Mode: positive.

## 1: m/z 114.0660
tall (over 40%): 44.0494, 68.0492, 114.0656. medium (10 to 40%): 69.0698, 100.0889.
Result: Likely formula C4H7N3O ([M+H]+, ion C4H8N3O+). The spectrum may be mixed. RT = 0.6 min Energy setting: 50.

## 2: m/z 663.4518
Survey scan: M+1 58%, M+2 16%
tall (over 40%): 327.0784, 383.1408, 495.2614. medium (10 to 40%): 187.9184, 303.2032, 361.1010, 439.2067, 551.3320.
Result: Ion formula C42H64O4P+; adduct and structure open. A better scan would help confirm this. RT = 0.6 min Energy setting: 50.

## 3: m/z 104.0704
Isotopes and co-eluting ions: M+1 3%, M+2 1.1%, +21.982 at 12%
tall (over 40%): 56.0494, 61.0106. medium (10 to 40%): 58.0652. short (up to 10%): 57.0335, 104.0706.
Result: Likely formula C4H9NO2 ([M+H]+, ion C4H10NO2+). Estimated probability 0.86. RT = 0.6 min Energy setting: 50.
Fragment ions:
  m/z 56.0494 C3H6N+ (loss of CH4O2)
  m/z 57.0335 C3H5O+ (loss of CH5NO)
  m/z 58.0652 C3H8N+ (loss of CH2O2)
  m/z 104.0706 precursor
Structure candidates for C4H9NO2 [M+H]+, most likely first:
  0.11 (3-aminooxetan-3-yl)methanol, NC1(CO)COC1
  0.89 none of these

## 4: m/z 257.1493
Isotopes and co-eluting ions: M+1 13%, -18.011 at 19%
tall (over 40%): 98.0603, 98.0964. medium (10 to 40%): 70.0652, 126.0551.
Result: Likely formula C12H20N2O4 ([M+H]+, ion C12H21N2O4+). Likely class: Carboxylic acids and derivatives. Estimated probability 0.89. RT = 0.6 min Energy setting: 50.
Fragment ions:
  m/z 70.0652 C4H8N+
  m/z 98.0603 C5H8NO+
  m/z 98.0964 C6H12N+
  m/z 126.0551 C6H8NO2+

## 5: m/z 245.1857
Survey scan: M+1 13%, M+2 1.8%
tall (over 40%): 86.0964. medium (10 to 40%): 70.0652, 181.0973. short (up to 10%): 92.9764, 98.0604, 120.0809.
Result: Tentatively H-Leu-Ile-OH, CCC(C)C(NC(=O)C(N)CC(C)C)C(=O)O or a related isomer (C12H24N2O3, [M+H]+). Likely class: Carboxylic acids and derivatives. Estimated probability 0.56. RT = 0.6 min Energy setting: 50.
Fragment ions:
  m/z 70.0652 C4H8N+
  m/z 86.0964 C5H12N+
  m/z 98.0604 C5H8NO+
  m/z 120.0809 C8H10N+

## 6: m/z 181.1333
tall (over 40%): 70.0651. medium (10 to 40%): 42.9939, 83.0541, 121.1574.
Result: Likely formula C10H16N2O ([M+H]+, ion C10H17N2O+). Estimated probability 0.70. The spectrum may be mixed. RT = 0.6 min Energy setting: 50.
Fragment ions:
  m/z 70.0651 C4H8N+

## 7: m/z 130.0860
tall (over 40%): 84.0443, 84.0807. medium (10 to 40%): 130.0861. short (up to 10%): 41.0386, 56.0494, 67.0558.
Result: Tentatively Pipecolic acid, O=C(O)C1CCCCN1 (C6H11NO2, [M+H]+). Likely class: Carboxylic acids and derivatives. Estimated probability 0.70. The spectrum may be mixed. RT = 0.6 min Energy setting: 50.
Fragment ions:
  m/z 41.0386 C3H5+ (loss of C3H7NO2)
  m/z 56.0494 C3H6N+ (loss of C3H6O2)
  m/z 84.0443 C4H6NO+ (loss of C2H6O)
  m/z 84.0807 C5H10N+ (loss of CH2O2)
  m/z 130.0861 precursor
Structure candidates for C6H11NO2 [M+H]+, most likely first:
  0.70 Pipecolic acid, O=C(O)C1CCCCN1
  0.30 none of these

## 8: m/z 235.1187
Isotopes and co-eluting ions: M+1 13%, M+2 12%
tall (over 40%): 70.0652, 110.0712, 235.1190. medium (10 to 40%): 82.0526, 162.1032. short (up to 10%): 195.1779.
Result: Likely Cyclo(his-pro), O=C1C(Cc2cnc[nH]2)N=C(O)C2CCCN12 (C11H14N4O2, [M+H]+). Estimated probability 0.85. RT = 0.6 min Energy setting: 50.
Fragment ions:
  m/z 70.0652 C4H8N+ pyrrolinium (proline/pyrrolidine immonium)
  m/z 110.0712 C5H8N3+ histidine immonium
  m/z 162.1032 C9H12N3+ (loss of C2H3NO2)
  m/z 235.1190 precursor
Structure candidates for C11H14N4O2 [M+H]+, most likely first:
  0.85 Cyclo(his-pro), O=C1C(Cc2cnc[nH]2)N=C(O)C2CCCN12
  0.15 none of these

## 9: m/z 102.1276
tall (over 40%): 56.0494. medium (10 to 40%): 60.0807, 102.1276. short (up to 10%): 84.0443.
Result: Likely formula C6H15N ([M+H]+, ion C6H16N+). The spectrum may be mixed. RT = 0.6 min Energy setting: 50.

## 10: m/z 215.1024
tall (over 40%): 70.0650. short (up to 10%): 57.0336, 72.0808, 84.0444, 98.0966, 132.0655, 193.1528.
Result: Likely formula C9H14N2O4 ([M+H]+, ion C9H15N2O4+). Likely class: Carboxylic acids and derivatives. Estimated probability 0.88. The spectrum may be mixed. RT = 0.6 min Energy setting: 50.
Fragment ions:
  m/z 70.0650 C4H8N+
  m/z 132.0655 C5H10NO3+ (loss of C4H5NO)

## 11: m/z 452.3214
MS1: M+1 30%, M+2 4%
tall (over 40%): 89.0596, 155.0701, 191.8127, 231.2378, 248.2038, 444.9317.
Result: Ion formula C22H46NO8+; adduct and structure open. A better scan would help confirm this. Much of the strong signal is not assigned to this ion. RT = 0.6 min Energy setting: 50.

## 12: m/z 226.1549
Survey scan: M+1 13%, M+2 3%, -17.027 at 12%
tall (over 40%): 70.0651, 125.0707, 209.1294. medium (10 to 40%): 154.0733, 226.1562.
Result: Likely formula C11H19N3O2 ([M+H]+, ion C11H20N3O2+). Likely class: Carboxylic acids and derivatives. Estimated probability 0.81. RT = 0.6 min Energy setting: 50.
Fragment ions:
  m/z 70.0651 C4H8N+
  m/z 125.0707 C6H9N2O+
  m/z 154.0733 C7H10N2O2+•
  m/z 226.1562 precursor
Structure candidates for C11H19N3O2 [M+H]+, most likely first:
  0.30 NCCCCC1NC(=O)C2CCCN2C1=O
  0.70 none of these

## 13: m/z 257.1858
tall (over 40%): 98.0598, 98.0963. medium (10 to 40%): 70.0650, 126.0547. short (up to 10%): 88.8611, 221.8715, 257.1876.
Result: Ion formula probably C13H25N2O3+. Estimated probability 0.83. The spectrum may be mixed. RT = 0.6 min Energy setting: 50.
Fragment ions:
  m/z 70.0650 C4H8N+
  m/z 98.0598 C5H8NO+
  m/z 98.0963 C6H12N+
  m/z 126.0547 C6H8NO2+
  m/z 257.1876 precursor

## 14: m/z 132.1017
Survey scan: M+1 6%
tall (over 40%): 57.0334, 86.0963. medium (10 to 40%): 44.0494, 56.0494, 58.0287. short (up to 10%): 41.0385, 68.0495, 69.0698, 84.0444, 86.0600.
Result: [M+H]+ of C6H13NO2; probably Leucine, CC(C)CC(N)C(=O)O or a near isomer. Likely class: Carboxylic acids and derivatives. Estimated probability 0.82. RT = 0.7 min Energy setting: 50.
Fragment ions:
  m/z 41.0385 C3H5+ (loss of C3H9NO2)
  m/z 44.0494 C2H6N+ (loss of C4H8O2)
  m/z 56.0494 C3H6N+ (loss of C3H8O2)
  m/z 57.0334 C3H5O+ (loss of C3H9NO)
  m/z 58.0287 C2H4NO+ (loss of C4H10O)
  m/z 68.0495 C4H6N+ (loss of C2H8O2)
  m/z 69.0698 C5H9+ (loss of CH5NO2)
  m/z 84.0444 C4H6NO+ (loss of C2H8O)
  m/z 86.0600 C4H8NO+ (loss of C2H6O)
  m/z 86.0963 C5H12N+ (loss of CH2O2)
Structure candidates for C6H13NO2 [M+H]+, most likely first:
  0.82 Leucine, CC(C)CC(N)C(=O)O
  0.18 none of these

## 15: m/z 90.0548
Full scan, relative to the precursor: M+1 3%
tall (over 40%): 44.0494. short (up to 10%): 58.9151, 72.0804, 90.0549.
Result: Likely formula C3H7NO2 ([M+H]+, ion C3H8NO2+). Estimated probability 0.83. RT = 0.7 min Energy setting: 50.
Fragment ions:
  m/z 44.0494 C2H6N+ (loss of CH2O2)
  m/z 90.0549 precursor
Structure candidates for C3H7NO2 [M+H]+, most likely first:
  0.34 Alanine, CC(N)C(=O)O
  0.03 Sarcosine, CNCC(=O)O
  0.63 none of these

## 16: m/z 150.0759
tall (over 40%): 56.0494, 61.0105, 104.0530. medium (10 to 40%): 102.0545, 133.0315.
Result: Likely formula C5H11NO4 ([M+H]+, ion C5H12NO4+). Much of the strong signal is not assigned to this ion. The spectrum may be mixed. RT = 0.7 min Energy setting: 50.

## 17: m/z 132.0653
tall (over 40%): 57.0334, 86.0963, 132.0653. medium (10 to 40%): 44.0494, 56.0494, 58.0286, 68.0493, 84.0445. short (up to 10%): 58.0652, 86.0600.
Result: Ion formula C5H10NO3+; adduct and structure open. Likely class: Carboxylic acids and derivatives. Estimated probability 0.99. The spectrum may be mixed. RT = 0.7 min Energy setting: 50.
Fragment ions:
  m/z 44.0494 C2H6N+ (loss of C3H4O3)
  m/z 56.0494 C3H6N+ (loss of C2H4O3)
  m/z 57.0334 C3H5O+ (loss of C2H5NO2)
  m/z 58.0286 C2H4NO+ (loss of C3H6O2)
  m/z 58.0652 C3H8N+ (loss of C2H2O3)
  m/z 68.0493 C4H6N+ (loss of CH2O2 + H2O)
  m/z 84.0445 C4H6NO+ (loss of CH4O2)
  m/z 86.0600 C4H8NO+ (loss of CH2O2)
  m/z 132.0653 precursor

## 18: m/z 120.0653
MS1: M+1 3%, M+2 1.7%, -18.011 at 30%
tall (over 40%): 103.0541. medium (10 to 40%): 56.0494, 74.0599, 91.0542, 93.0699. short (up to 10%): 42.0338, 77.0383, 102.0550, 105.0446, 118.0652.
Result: Ion formula C4H10NO3+; adduct and structure open. RT = 0.7 min Energy setting: 50.

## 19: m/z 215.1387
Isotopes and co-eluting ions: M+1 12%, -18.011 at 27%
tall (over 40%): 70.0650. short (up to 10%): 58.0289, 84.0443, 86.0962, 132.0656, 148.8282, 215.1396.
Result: [M+H]+ of C10H18N2O3; probably H-Pro-Val-OH, CC(C)C(NC(=O)C1CCCN1)C(=O)O or a near isomer. Estimated probability 0.78. RT = 0.7 min Energy setting: 50.
Fragment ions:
  m/z 70.0650 C4H8N+
  m/z 132.0656 C5H10NO3+ (loss of C5H9N)
  m/z 215.1396 precursor
Structure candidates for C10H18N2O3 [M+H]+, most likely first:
  0.78 H-Pro-Val-OH, CC(C)C(NC(=O)C1CCCN1)C(=O)O
  0.22 none of these

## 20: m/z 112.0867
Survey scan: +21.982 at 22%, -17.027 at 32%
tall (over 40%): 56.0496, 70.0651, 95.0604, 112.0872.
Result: Likely formula C5H9N3 ([M+H]+, ion C5H10N3+). Estimated probability 0.85. RT = 0.7 min Energy setting: 50.
Fragment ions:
  m/z 56.0496 C3H6N+ (loss of C2H4N2)
  m/z 70.0651 C4H8N+ (loss of CH2N2)
  m/z 95.0604 C5H7N2+ (loss of NH3)
  m/z 112.0872 precursor
Structure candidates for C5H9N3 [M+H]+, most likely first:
  0.14 Betazole, NCCc1ccn[nH]1
  0.86 none of these

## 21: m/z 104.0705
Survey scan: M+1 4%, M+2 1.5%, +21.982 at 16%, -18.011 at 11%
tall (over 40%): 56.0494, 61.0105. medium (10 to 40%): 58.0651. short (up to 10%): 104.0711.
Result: Likely formula C4H9NO2 ([M+H]+, ion C4H10NO2+). Estimated probability 0.86. RT = 0.7 min Energy setting: 50.
Fragment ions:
  m/z 56.0494 C3H6N+ (loss of CH4O2)
  m/z 58.0651 C3H8N+ (loss of CH2O2)
  m/z 104.0711 precursor
Structure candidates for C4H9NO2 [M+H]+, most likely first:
  0.11 (3-aminooxetan-3-yl)methanol, NC1(CO)COC1
  0.89 none of these

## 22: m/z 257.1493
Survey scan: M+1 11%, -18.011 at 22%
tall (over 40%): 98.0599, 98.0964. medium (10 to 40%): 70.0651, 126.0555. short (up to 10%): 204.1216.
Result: Likely formula C12H20N2O4 ([M+H]+, ion C12H21N2O4+). Likely class: Carboxylic acids and derivatives. Estimated probability 0.89. RT = 0.7 min Energy setting: 50.
Fragment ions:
  m/z 70.0651 C4H8N+
  m/z 98.0599 C5H8NO+
  m/z 98.0964 C6H12N+
  m/z 126.0555 C6H8NO2+

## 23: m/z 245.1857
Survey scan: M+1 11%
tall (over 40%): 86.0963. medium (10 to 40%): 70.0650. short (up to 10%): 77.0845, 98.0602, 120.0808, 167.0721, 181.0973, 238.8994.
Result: Tentatively H-Leu-Ile-OH, CCC(C)C(NC(=O)C(N)CC(C)C)C(=O)O or a related isomer (C12H24N2O3, [M+H]+). Likely class: Carboxylic acids and derivatives. Estimated probability 0.56. RT = 0.7 min Energy setting: 50.
Fragment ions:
  m/z 70.0650 C4H8N+
  m/z 86.0963 C5H12N+
  m/z 98.0602 C5H8NO+
  m/z 120.0808 C8H10N+

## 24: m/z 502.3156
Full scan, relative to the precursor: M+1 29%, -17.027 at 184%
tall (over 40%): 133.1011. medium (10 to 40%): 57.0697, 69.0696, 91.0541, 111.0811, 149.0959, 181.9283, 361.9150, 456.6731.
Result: Likely CCCc1ccc(C2OC(C(O)CO)C3OC(c4ccc(CCC)cc4)OC(CCC)C3O2)cc1 (C29H40O6, [M+NH4]+). Estimated probability 0.85. RT = 0.7 min Energy setting: 50.
Fragment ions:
  m/z 57.0697 C4H9+
  m/z 69.0696 C5H9+
  m/z 91.0541 C7H7+ benzyl/tropylium
  m/z 111.0811 C7H11O+
  m/z 133.1011 C10H13+
  m/z 149.0959 C10H13O+
Structure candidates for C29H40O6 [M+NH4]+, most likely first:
  0.85 CCCc1ccc(C2OC(C(O)CO)C3OC(c4ccc(CCC)cc4)OC(CCC)C3O2)cc1
  0.15 none of these

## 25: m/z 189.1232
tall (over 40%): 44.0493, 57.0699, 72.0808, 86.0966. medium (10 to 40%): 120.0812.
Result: Likely formula C8H16N2O3 ([M+H]+, ion C8H17N2O3+). Likely class: Carboxylic acids and derivatives. Estimated probability 0.72. The spectrum may be mixed. RT = 0.7 min Energy setting: 50.
Fragment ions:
  m/z 44.0493 C2H6N+
  m/z 57.0699 C4H9+
  m/z 72.0808 C4H10N+
  m/z 86.0966 C5H12N+

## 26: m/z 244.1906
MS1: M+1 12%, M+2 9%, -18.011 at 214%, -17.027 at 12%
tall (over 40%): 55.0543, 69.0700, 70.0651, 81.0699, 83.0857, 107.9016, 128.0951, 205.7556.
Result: Ion formula probably C13H26NO3+. Estimated probability 0.79. RT = 0.7 min Energy setting: 50.
Fragment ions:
  m/z 55.0543 C4H7+
  m/z 69.0700 C5H9+
  m/z 70.0651 C4H8N+
  m/z 81.0699 C6H9+
  m/z 83.0857 C6H11+

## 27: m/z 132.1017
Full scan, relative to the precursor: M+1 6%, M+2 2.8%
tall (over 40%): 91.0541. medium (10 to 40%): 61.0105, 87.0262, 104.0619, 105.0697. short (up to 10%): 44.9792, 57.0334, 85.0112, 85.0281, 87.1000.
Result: Ion formula C6H14NO2+; adduct and structure open. Much of the strong signal is not assigned to this ion. RT = 0.7 min Energy setting: 50.

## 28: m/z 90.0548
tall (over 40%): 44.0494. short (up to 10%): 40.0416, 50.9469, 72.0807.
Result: Likely formula C3H7NO2 ([M+H]+, ion C3H8NO2+). Estimated probability 0.83. RT = 0.7 min Energy setting: 50.
Fragment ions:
  m/z 44.0494 C2H6N+ (loss of CH2O2)
Structure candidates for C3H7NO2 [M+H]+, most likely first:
  0.37 Sarcosine, CNCC(=O)O
  0.63 none of these

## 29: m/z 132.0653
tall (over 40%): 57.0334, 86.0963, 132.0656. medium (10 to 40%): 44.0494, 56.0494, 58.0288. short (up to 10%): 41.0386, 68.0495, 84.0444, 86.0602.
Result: Ion formula C5H10NO3+; adduct and structure open. The spectrum may be mixed. RT = 0.7 min Energy setting: 50.

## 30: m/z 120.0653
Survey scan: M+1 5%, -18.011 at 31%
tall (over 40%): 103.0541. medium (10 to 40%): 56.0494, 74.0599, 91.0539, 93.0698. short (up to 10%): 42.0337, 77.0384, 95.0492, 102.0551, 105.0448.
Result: Ion formula C4H10NO3+; adduct and structure open. RT = 0.7 min Energy setting: 50.

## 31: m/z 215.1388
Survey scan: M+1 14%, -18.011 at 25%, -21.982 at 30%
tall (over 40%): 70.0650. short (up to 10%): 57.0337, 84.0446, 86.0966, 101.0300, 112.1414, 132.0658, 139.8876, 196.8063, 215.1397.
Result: [M+H]+ of C10H18N2O3; probably H-Pro-Val-OH, CC(C)C(NC(=O)C1CCCN1)C(=O)O or a near isomer. Likely class: Carboxylic acids and derivatives. Estimated probability 0.77. RT = 0.7 min Energy setting: 50.
Fragment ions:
  m/z 70.0650 C4H8N+
  m/z 132.0658 C5H10NO3+ (loss of C5H9N)
  m/z 215.1397 precursor
Structure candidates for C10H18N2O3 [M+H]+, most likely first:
  0.77 H-Pro-Val-OH, CC(C)C(NC(=O)C1CCCN1)C(=O)O
  0.23 none of these

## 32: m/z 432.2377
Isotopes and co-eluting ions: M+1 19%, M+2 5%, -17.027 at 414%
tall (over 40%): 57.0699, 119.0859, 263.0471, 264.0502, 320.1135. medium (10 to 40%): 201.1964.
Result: Ion formula probably C24H34NO6+. A better scan would help confirm this. Estimated probability 0.72. RT = 0.8 min Energy setting: 50.
Fragment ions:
  m/z 57.0699 C4H9+
  m/z 119.0859 C9H11+
  m/z 264.0502 C12H10NO6+
  m/z 320.1135 C16H18NO6+

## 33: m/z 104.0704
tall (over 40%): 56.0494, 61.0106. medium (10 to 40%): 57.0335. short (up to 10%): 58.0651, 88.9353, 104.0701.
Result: Likely formula C4H9NO2 ([M+H]+, ion C4H10NO2+). Estimated probability 0.86. RT = 0.8 min Energy setting: 50.
Fragment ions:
  m/z 56.0494 C3H6N+ (loss of CH4O2)
  m/z 57.0335 C3H5O+ (loss of CH5NO)
  m/z 58.0651 C3H8N+ (loss of CH2O2)
  m/z 104.0701 precursor
Structure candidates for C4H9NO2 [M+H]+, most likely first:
  0.11 (3-aminooxetan-3-yl)methanol, NC1(CO)COC1
  0.89 none of these

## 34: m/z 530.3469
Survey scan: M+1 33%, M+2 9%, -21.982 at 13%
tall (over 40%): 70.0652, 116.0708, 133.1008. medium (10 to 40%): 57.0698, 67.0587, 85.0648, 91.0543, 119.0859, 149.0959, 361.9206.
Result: Ion formula C31H48NO6+; adduct and structure open. Likely class: Benzene and substituted derivatives. A better scan would help confirm this. Estimated probability 0.95. RT = 0.8 min Energy setting: 50.
Fragment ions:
  m/z 57.0698 C4H9+
  m/z 85.0648 C5H9O+
  m/z 91.0543 C7H7+
  m/z 119.0859 C9H11+
  m/z 133.1008 C10H13+
  m/z 149.0959 C10H13O+

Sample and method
Organism: Escherichia coli
Acquired on: Thermo Orbitrap Exploris 240
Sample metadata: strain: clinical isolate; material: culture supernatant; dose: 4x MIC; time: 4 h
Study: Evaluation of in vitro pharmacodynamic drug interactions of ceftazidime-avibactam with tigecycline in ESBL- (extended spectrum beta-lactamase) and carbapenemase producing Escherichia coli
